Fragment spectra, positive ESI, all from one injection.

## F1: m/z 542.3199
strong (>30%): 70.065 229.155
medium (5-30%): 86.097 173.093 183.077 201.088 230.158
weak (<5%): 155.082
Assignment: Ion formula probably C25H44N5O8+. (p = 0.90). RT = 2.8 min.
Peak formulas, by exact mass: 70.065 C4H8N+; 86.097 C5H12N+; 173.093 C7H13N2O3+; 183.077 C8H11N2O3+; 201.088 C8H13N2O4+; 229.155 C11H21N2O3+

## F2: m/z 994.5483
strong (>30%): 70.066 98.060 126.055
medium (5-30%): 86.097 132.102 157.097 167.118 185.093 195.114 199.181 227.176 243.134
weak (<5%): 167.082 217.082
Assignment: Low-mass fragments fit 167.118 C9H15N2O+, 157.097 C7H13N2O2+, 132.102 C6H14NO2+, 126.055 C6H8NO2+, 98.060 C5H8NO+, 86.097 C5H12N+, 70.066 C4H8N+. Possible markers: 86.097 (leucine or isoleucine immonium), 70.066 (proline immonium). RT = 2.9 min

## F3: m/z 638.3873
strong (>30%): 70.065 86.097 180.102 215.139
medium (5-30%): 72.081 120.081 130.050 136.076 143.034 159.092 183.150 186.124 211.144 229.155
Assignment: Likely formula C30H51N7O8 ([M+H]+, ion C30H52N7O8+). Likely class: Polypeptides. This scan alone may not settle the call. (p = 0.86). RT = 2.9 min.
Peak formulas, by exact mass: 70.065 C4H8N+; 72.081 C4H10N+; 86.097 C5H12N+; 120.081 C8H10N+; 130.050 C5H8NO3+; 136.076 C8H10NO+; 143.034 C6H7O4+; 159.092 C10H11N2+; 180.102 C10H14NO2+; 183.150 C10H19N2O+; 186.124 C8H16N3O2+; 211.144 C11H19N2O2+; 215.139 C10H19N2O3+; 229.155 C11H21N2O3+

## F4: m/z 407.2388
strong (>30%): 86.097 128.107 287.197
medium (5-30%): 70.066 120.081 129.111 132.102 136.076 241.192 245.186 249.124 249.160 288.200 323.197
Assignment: Precursor loses C6H10O5 to 245.186. Low-mass fragments fit 136.076 C8H10NO+, 132.102 C6H14NO2+, 128.107 C7H14NO+, 120.081 C8H10N+, 86.097 C5H12N+, 70.066 C4H8N+. Possible markers: 136.076 (tyrosine immonium), 120.081 (phenylalanine immonium), 86.097 (leucine or isoleucine immonium). Formula candidates: C18H35N2O8+ (score 0.46, explains 84%). RT = 2.9 min

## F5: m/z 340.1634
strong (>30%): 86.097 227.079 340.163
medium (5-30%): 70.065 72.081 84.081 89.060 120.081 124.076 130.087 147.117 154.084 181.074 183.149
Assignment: Ion formula probably C17H23N3NaO3+. (p = 0.55). RT = 2.8 min.
Structure candidates for C17H23N3O3 [M+Na]+, most likely first: 9% H-ile-trp-oh, CCC(C)C(N)C(=O)NC(Cc1c[nH]c2ccccc12)C(=O)O; 7% Leu-Trp, CC(C)CC(N)C(=O)NC(Cc1c[nH]c2ccccc12)C(=O)O; 84% none of these
Peak formulas, by exact mass: 70.065 C4H8N+; 72.081 C4H10N+; 84.081 C5H10N+; 86.097 C5H12N+; 120.081 C8H10N+; 124.076 C7H10NO+; 130.087 C6H12NO2+; 147.117 C11H15+; 154.084 C6H13NNaO2+; 181.074 C10H10N2Na+; 183.149 C10H19N2O+; 227.079 C11H12N2NaO2+; 340.163 C17H23N3NaO3+ precursor

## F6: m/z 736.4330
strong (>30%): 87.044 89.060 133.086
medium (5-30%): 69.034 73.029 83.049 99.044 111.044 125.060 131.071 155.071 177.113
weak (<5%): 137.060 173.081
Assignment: Likely formula C32H62O17 ([M+NH4]+, ion C32H66NO17+). (p = 0.88). RT = 2.9 min.
Structure candidates for C32H62O17 [M+NH4]+, most likely first: 12% OCCOCCOCCOCCOCCOCCOCCOC1COC2C(OCCOCCOCCOCCOCCOCCO)COC12 (in silico); 88% none of these
Peak formulas, by exact mass: 69.034 C4H5O+; 73.029 C3H5O2+; 83.049 C5H7O+; 87.044 C4H7O2+; 89.060 C4H9O2+; 99.044 C5H7O2+; 111.044 C6H7O2+; 125.060 C7H9O2+; 131.071 C6H11O3+; 133.086 C6H13O3+; 155.071 C8H11O3+; 173.081 C8H13O4+; 177.113 C8H17O4+

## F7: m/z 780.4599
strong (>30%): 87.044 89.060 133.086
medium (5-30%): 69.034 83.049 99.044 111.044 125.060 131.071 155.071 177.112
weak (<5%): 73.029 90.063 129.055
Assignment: Low-mass fragments fit 155.071 C8H11O3+, 133.086 C6H13O3+, 131.071 C6H11O3+, 125.060 C7H9O2+, 111.044 C6H7O2+, 99.044 C5H7O2+, 89.060 C4H9O2+, 87.044 C4H7O2+, 83.049 C5H7O+, 69.034 C4H5O+. Possible markers: 133.086 (polyethylene glycol unit), 89.060 (polyethylene glycol unit). RT = 2.9 min

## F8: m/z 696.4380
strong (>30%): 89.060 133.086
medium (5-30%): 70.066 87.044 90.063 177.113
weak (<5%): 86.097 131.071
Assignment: Likely HO-PEG15-OH, OCCOCCOCCOCCOCCOCCOCCOCCOCCOCCOCCOCCOCCOCCOCCO (C30H62O16, [M+NH4]+). Likely class: Organooxygen compounds. (p = 0.88). RT = 2.9 min.
Structure candidates for C30H62O16 [M+NH4]+, most likely first: 88% HO-PEG15-OH, OCCOCCOCCOCCOCCOCCOCCOCCOCCOCCOCCOCCOCCOCCOCCO; 12% none of these
Peak formulas, by exact mass: 87.044 C4H7O2+; 89.060 C4H9O2+; 131.071 C6H11O3+; 133.086 C6H13O3+; 177.113 C8H17O4+

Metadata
Source: Homo sapiens
Acquired on: Q Exactive
Preparation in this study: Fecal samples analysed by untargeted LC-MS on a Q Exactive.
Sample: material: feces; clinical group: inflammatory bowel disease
Title: IBD Stool Samples Metabolomics
